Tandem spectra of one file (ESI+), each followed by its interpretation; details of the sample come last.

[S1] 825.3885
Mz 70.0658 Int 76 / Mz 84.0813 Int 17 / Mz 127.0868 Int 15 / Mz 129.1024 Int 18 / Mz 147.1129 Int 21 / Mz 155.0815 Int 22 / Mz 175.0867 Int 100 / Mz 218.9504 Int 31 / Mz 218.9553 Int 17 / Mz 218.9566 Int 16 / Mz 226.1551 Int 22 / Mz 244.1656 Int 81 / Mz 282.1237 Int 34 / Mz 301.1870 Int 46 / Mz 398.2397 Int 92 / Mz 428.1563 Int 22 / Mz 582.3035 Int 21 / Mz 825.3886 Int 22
Ion C38H53N10O11+, likely [M+H]+ of C38H52N10O11; structure open. RT 387 s.
Fragment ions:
- 70.0658 = C4H8N+
- 84.0813 = C5H10N+
- 127.0868 = C6H11N2O+
- 129.1024 = C6H13N2O+
- 147.1129 = C6H15N2O2+
- 155.0815 = C7H11N2O2+
- 175.0867 = C10H11N2O+
- 226.1551 = C11H20N3O2+
- 244.1656 = C11H22N3O3+
- 282.1237 = C16H16N3O2+
- 301.1870 = C13H25N4O4+
- 825.3886 = precursor

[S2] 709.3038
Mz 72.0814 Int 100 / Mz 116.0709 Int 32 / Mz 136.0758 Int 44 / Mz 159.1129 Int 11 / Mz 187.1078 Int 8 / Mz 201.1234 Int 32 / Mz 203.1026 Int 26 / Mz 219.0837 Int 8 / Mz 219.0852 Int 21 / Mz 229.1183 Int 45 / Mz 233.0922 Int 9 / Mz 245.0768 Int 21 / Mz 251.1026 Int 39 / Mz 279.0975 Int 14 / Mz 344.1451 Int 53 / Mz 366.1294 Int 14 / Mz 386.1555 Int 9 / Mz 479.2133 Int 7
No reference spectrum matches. No confident formula. By mass alone: 136.0758 C8H10NO+, 116.0709 C5H10NO2+, 72.0814 C4H10N+. RT 367 s.

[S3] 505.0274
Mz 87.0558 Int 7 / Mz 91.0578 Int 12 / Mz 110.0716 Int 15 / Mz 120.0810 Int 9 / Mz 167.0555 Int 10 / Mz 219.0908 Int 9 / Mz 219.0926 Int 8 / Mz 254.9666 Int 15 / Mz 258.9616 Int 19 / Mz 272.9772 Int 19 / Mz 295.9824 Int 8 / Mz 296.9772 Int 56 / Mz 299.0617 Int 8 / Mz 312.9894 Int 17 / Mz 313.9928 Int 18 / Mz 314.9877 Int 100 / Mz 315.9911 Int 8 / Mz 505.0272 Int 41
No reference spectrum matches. No confident formula. By mass alone: 120.0810 C8H10N+, 110.0716 C5H8N3+, 87.0558 C3H7N2O+. RT 451 s.

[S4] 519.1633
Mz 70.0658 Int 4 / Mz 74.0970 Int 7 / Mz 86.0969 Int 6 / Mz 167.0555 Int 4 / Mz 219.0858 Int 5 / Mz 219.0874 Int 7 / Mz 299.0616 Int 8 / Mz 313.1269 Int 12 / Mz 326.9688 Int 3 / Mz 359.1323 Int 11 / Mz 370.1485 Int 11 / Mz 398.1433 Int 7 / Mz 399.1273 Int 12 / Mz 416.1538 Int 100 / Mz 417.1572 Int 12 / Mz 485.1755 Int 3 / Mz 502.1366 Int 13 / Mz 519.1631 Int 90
Best ion formula, uncertain: C20H28N6NaO7S+. RT 432 s.
Fragment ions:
- 70.0658 = C4H8N+
- 74.0970 = C4H12N+
- 86.0969 = C5H12N+
- 167.0555 = C5H11O6+
- 219.0858 = C8H12N4NaO2+
- 370.1485 = C16H21N5NaO4+ loss of C4H7NO3S
- 398.1433 = C17H21N5NaO5+ loss of C3H7NO2S
- 399.1273 = C17H20N4NaO6+ loss of C3H8N2OS
- 416.1538 = C17H23N5NaO6+ loss of C3H5NOS
- 502.1366 = C20H25N5NaO7S+ loss of NH3
- 519.1631 = precursor

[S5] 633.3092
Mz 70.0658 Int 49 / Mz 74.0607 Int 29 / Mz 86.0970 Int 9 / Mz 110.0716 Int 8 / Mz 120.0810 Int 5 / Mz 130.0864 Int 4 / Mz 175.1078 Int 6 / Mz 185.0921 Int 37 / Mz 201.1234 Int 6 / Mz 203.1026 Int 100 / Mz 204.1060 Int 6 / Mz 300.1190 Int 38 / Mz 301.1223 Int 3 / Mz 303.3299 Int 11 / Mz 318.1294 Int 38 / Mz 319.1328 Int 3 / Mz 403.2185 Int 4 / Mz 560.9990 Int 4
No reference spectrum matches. No confident formula. By mass alone: 110.0716 C5H8N3+, 86.0970 C5H12N+, 74.0607 C3H8NO+, 70.0658 C4H8N+. RT 376 s.

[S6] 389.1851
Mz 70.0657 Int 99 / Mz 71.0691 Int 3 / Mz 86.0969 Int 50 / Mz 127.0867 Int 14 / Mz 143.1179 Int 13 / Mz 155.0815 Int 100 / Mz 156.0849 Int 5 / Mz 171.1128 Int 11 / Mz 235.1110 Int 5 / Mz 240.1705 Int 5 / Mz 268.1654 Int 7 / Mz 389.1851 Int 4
Ion C16H29N4O5S+, likely [M+H]+ of C16H28N4O5S; structure open. Likely class: Polypeptides. RT 349 s.
Ranked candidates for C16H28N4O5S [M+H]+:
- CC(C)CC(N)C(=O)N1CCCC1C(=O)NCC(=O)NC(CS)C(=O)O (0.08)
- CCC(C)C(NC(=O)CNC(=O)C1CCCN1)C(=O)NC(CS)C(=O)O (in silico) (0.04)
- CC(C)CC(NC(=O)CNC(=O)C1CCCN1)C(=O)NC(CS)C(=O)O (in silico) (0.03)
- other (0.85)
Fragment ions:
- 70.0657 = C4H8N+
- 86.0969 = C5H12N+
- 127.0867 = C6H11N2O+
- 143.1179 = C7H15N2O+
- 155.0815 = C7H11N2O2+
- 171.1128 = C8H15N2O2+
- 235.1110 = C9H19N2O3S+ loss of C7H10N2O2
- 240.1705 = C12H22N3O2+ loss of C4H7NO3S
- 268.1654 = C13H22N3O3+ loss of C3H7NO2S
- 389.1851 = precursor

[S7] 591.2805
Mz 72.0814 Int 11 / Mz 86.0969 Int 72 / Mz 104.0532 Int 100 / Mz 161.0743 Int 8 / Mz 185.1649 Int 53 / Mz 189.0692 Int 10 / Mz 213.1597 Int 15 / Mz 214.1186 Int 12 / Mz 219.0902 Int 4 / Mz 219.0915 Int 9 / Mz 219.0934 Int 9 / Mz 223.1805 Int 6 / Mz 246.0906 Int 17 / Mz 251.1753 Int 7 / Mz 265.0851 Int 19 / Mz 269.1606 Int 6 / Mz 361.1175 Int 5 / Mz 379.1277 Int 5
Best ion formula, uncertain: C24H43N6O9S+. Likely class: Carboxylic acids and derivatives. RT 378 s.
Fragment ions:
- 72.0814 = C4H10N+
- 86.0969 = C5H12N+
- 104.0532 = C4H10NS+
- 161.0743 = C6H13N2OS+
- 185.1649 = C10H21N2O+
- 189.0692 = C7H13N2O2S+
- 213.1597 = C11H21N2O2+
- 214.1186 = C9H16N3O3+
- 223.1805 = C13H23N2O+
- 251.1753 = C14H23N2O2+
- 361.1175 = C13H21N4O6S+
- 379.1277 = C13H23N4O7S+

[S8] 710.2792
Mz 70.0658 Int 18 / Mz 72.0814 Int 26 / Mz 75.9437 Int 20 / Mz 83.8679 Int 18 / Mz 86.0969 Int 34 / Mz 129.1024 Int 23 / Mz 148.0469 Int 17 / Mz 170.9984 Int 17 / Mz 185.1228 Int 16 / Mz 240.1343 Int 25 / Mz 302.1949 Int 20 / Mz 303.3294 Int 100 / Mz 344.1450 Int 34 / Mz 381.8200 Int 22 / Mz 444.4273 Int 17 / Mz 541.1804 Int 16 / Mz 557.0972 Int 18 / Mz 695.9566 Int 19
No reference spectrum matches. No confident formula. By mass alone: 129.1024 C6H13N2O+, 86.0969 C5H12N+, 72.0814 C4H10N+, 70.0658 C4H8N+. RT 384 s.

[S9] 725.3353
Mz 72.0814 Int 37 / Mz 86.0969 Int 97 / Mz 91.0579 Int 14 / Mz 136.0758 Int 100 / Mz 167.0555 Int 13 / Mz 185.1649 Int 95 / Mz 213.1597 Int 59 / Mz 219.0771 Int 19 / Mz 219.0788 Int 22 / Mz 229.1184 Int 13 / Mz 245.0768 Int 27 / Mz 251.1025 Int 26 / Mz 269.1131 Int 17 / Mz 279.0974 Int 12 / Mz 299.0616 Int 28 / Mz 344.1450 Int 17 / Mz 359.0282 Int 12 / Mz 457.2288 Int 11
Best ion formula, uncertain: C32H49N6O13+. RT 369 s.
Ranked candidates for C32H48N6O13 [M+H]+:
- CC(C)CC(NC(=O)C(N)C(C)C)C(=O)NC(CC(=O)O)C(=O)NC(C(=O)NC(CC(=O)O)C(=O)NC(Cc1ccc(O)cc1)C(=O)O)C(C)O (0.15)
- CC(C)CC(NC(=O)C(N)CO)C(=O)NC(CC(=O)O)C(=O)NC(CC(C)C)C(=O)NC(CC(=O)O)C(=O)NC(Cc1ccc(O)cc1)C(=O)O (0.04)
- CCC(C)C(NC(=O)C(N)C(C)C)C(=O)NC(CCC(=O)O)C(=O)NC(CO)C(=O)NC(CC(=O)O)C(=O)NC(Cc1ccc(O)cc1)C(=O)O (in silico) (0.03)
- other (0.78)
Fragment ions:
- 72.0814 = C4H10N+
- 86.0969 = C5H12N+
- 136.0758 = C8H10NO+
- 167.0555 = C5H11O6+
- 185.1649 = C10H21N2O+
- 213.1597 = C11H21N2O2+
- 219.0771 = C11H11N2O3+
- 219.0788 = C14H9N3+•
- 229.1184 = C10H17N2O4+
- 245.0768 = C9H13N2O6+
- 251.1025 = C12H15N2O4+
- 269.1131 = C12H17N2O5+
- 279.0974 = C13H15N2O5+

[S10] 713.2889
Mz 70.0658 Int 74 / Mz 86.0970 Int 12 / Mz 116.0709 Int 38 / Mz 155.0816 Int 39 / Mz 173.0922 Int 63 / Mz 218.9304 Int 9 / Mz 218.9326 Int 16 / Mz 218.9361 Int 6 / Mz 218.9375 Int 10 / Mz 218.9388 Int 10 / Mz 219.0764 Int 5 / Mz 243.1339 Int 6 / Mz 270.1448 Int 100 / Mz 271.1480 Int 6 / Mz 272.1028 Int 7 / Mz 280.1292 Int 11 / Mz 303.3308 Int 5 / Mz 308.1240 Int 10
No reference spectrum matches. No confident formula. By mass alone: 173.0922 C7H13N2O3+, 116.0709 C5H10NO2+, 86.0970 C5H12N+, 70.0658 C4H8N+. RT 441 s.

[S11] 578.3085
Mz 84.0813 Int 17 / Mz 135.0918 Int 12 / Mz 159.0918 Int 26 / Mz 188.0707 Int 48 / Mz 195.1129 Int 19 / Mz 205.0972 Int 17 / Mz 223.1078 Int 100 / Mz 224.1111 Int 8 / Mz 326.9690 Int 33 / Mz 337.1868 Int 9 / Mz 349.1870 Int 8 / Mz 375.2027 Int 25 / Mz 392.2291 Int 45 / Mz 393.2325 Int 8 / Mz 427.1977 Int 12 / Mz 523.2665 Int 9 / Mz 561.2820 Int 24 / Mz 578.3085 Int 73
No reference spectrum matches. Ranked ion formulas (unconfirmed): C30H48N3O4S2+, score 0.27; C29H44N3O9+, score 0.15. By mass alone: 159.0918 C10H11N2+, 135.0918 C8H11N2+, 84.0813 C5H10N+. RT 433 s.

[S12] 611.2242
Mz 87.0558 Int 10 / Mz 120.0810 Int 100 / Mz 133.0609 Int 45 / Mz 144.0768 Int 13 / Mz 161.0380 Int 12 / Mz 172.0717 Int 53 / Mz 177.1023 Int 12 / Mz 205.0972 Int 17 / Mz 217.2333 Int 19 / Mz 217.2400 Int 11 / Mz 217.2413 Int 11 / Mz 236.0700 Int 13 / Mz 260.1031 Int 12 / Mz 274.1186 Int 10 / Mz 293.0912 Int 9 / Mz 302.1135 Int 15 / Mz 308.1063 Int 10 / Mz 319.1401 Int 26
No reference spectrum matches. No confident formula. By mass alone: 172.0717 C6H10N3O3+, 144.0768 C5H10N3O2+, 120.0810 C8H10N+, 87.0558 C3H7N2O+. RT 356 s.

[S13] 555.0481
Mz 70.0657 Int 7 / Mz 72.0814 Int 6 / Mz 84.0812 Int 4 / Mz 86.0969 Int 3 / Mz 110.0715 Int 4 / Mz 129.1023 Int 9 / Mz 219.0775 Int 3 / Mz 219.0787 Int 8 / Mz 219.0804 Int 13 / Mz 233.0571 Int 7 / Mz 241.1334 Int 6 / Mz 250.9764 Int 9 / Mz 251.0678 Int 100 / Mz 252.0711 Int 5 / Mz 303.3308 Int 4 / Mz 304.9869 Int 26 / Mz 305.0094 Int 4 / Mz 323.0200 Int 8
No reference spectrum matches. No confident formula. By mass alone: 72.0814 C4H10N+, 70.0657 C4H8N+. RT 417 s.

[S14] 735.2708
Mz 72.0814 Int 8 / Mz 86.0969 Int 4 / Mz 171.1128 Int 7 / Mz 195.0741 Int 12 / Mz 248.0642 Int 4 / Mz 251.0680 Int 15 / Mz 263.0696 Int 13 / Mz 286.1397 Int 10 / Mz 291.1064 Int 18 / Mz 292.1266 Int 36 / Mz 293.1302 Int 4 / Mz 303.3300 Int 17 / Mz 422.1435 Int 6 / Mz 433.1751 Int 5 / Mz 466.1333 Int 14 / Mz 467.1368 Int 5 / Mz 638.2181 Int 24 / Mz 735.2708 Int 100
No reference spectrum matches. No confident formula. By mass alone: 86.0969 C5H12N+, 72.0814 C4H10N+. RT 373 s.

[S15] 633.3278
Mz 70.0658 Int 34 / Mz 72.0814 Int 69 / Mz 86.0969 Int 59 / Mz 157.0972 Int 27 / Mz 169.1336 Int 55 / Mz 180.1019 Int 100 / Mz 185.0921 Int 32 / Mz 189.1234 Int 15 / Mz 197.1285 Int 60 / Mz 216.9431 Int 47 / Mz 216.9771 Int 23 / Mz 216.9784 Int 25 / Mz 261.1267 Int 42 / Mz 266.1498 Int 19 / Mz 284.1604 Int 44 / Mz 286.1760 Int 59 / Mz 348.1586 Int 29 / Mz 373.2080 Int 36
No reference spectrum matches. No confident formula. By mass alone: 86.0969 C5H12N+, 72.0814 C4H10N+, 70.0658 C4H8N+. RT 450 s.

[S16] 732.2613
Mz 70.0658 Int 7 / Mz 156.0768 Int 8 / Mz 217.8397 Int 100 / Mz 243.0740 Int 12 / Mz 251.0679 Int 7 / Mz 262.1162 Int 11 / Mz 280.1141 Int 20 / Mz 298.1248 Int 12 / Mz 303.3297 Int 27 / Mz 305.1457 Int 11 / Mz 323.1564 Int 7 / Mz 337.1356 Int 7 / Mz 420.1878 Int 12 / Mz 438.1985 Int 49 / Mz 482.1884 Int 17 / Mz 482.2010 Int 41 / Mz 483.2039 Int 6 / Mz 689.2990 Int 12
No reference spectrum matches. No confident formula. By mass alone: 156.0768 C6H10N3O2+, 70.0658 C4H8N+. RT 336 s.

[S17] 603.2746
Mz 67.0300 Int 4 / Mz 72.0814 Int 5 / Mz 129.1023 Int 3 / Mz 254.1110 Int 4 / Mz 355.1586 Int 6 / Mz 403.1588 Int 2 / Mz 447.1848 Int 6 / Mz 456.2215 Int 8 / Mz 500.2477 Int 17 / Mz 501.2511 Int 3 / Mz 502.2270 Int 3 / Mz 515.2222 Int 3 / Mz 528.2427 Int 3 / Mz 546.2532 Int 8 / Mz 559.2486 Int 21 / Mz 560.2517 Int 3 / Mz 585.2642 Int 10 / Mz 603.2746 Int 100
Best ion formula, uncertain: C26H40N6NaO9+. RT 428 s.
Fragment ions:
- 67.0300 = C3H3N2+
- 72.0814 = C4H10N+
- 129.1023 = C6H13N2O+
- 500.2477 = C23H35N5NaO6+ loss of C3H5NO3
- 502.2270 = C22H33N5NaO7+ loss of C4H7NO2
- 515.2222 = C22H32N6NaO7+ loss of C4H8O2
- 528.2427 = C24H35N5NaO7+ loss of C2H5NO2
- 546.2532 = C24H37N5NaO8+ loss of C2H3NO
- 559.2486 = C24H36N6NaO8+ loss of C2H4O
- 585.2642 = C26H38N6NaO8+ loss of H2O
- 603.2746 = precursor

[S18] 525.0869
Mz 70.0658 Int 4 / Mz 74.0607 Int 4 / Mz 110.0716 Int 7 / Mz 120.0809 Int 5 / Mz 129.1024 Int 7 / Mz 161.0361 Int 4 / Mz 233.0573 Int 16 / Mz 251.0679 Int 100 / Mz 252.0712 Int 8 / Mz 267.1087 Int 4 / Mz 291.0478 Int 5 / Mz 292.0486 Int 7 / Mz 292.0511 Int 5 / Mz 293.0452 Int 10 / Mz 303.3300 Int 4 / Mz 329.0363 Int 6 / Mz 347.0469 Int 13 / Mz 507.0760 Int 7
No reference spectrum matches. No confident formula. By mass alone: 129.1024 C6H13N2O+, 120.0809 C8H10N+, 110.0716 C5H8N3+. RT 346 s.

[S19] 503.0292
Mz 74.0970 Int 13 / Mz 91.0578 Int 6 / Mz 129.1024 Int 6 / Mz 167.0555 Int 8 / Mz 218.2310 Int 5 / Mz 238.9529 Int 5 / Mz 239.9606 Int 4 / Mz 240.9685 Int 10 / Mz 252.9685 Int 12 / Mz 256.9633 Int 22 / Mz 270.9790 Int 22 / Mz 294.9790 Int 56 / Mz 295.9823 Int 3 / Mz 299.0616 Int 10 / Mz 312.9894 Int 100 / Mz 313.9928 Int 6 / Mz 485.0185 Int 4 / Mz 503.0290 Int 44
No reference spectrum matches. No confident formula. By mass alone: 129.1024 C6H13N2O+, 74.0970 C4H12N+. RT 448 s.

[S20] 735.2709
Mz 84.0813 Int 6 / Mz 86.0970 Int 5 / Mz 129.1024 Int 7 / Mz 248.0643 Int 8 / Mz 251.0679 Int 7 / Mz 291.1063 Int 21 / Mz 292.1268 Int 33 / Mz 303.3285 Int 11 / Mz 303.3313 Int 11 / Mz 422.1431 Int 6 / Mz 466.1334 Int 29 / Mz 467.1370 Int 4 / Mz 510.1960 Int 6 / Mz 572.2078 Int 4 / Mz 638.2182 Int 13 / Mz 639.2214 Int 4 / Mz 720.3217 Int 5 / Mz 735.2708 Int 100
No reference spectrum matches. No confident formula. By mass alone: 129.1024 C6H13N2O+, 86.0970 C5H12N+, 84.0813 C5H10N+. RT 440 s.

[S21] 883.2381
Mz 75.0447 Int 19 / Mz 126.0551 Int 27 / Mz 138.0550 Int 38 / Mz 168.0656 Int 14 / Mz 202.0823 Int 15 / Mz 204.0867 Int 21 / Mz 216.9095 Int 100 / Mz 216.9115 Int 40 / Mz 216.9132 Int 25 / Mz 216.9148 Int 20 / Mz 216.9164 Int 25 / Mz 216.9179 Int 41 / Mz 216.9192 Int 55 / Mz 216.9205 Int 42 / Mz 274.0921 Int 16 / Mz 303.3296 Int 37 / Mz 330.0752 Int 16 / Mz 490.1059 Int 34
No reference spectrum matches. No confident formula. By mass alone: 126.0551 C6H8NO2+, 75.0447 C3H7O2+. RT 364 s.

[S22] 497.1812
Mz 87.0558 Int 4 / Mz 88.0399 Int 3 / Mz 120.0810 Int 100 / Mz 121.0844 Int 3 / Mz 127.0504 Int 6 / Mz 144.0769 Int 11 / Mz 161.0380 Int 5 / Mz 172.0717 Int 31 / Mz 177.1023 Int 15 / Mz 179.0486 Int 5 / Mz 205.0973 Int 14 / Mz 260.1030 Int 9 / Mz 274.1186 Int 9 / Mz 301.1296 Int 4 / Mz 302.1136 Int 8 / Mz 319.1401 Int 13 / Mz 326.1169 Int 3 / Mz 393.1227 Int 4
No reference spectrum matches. Ranked ion formulas (unconfirmed): C28H25N4O5+, score 0.09. By mass alone: 172.0717 C6H10N3O3+, 144.0769 C5H10N3O2+, 127.0504 C5H7N2O2+, 120.0810 C8H10N+. RT 431 s.

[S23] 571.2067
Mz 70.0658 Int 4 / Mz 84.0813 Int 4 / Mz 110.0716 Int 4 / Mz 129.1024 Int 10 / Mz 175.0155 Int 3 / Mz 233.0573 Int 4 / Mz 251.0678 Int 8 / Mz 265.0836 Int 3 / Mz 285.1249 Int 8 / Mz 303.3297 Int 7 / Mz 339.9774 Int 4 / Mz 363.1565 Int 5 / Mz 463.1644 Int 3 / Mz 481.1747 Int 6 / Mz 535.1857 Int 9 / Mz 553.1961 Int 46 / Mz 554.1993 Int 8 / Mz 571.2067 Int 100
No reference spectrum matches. No confident formula. By mass alone: 129.1024 C6H13N2O+, 110.0716 C5H8N3+, 84.0813 C5H10N+, 70.0658 C4H8N+. RT 382 s.

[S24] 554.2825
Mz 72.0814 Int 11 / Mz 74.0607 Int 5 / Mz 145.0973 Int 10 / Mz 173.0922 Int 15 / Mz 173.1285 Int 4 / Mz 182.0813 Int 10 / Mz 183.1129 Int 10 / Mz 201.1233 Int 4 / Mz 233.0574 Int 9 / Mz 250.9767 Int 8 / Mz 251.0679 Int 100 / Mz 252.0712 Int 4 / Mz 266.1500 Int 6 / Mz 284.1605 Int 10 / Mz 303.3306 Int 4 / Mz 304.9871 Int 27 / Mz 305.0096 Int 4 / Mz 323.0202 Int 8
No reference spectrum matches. No confident formula. By mass alone: 173.0922 C7H13N2O3+, 145.0973 C6H13N2O2+, 72.0814 C4H10N+. RT 327 s.

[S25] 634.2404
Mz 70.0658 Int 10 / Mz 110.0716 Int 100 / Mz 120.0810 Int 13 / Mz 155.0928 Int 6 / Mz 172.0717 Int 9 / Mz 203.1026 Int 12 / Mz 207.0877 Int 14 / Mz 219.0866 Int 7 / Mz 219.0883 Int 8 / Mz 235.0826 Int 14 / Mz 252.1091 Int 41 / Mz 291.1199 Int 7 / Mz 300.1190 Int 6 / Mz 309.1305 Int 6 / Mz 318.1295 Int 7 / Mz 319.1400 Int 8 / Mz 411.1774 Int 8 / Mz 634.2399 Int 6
Best ion formula, uncertain: C26H36N9O8S+. RT 364 s.
Ranked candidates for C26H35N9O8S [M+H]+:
- NC(=O)CC(NC(=O)C(CS)NC(=O)C(Cc1ccccc1)NC(=O)C(CC(N)=O)NC(=O)C(N)Cc1cnc[nH]1)C(=O)O (in silico) (0.05)
- NC(=O)CC(NC(=O)C(N)Cc1cnc[nH]1)C(=O)NC(Cc1ccccc1)C(=O)NC(CC(N)=O)C(=O)NC(CS)C(=O)O (in silico) (0.05)
- other (0.90)
Fragment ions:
- 70.0658 = C4H8N+
- 110.0716 = C5H8N3+
- 120.0810 = C8H10N+
- 155.0928 = C6H11N4O+
- 172.0717 = C6H10N3O3+
- 203.1026 = C8H15N2O4+
- 219.0866 = C9H15O6+
- 219.0883 = C10H11N4O2+
- 300.1190 = C12H18N3O6+
- 634.2399 = precursor

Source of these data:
Sample origin: Vipera
Acquired on: Q Exactive HF
Preparation in this study: Venom samples analysed native or reduced with TCEP; top-down LC-MS/MS on Q Exactive HF.
Study design: Top-down proteomics of venoms from twelve Turkish viper species. Each venom was analysed native and after reduction with TCEP to characterise venom proteoforms including disulfide-bonded ones.
Material: venom
Treatment: reduced with TCEP
Data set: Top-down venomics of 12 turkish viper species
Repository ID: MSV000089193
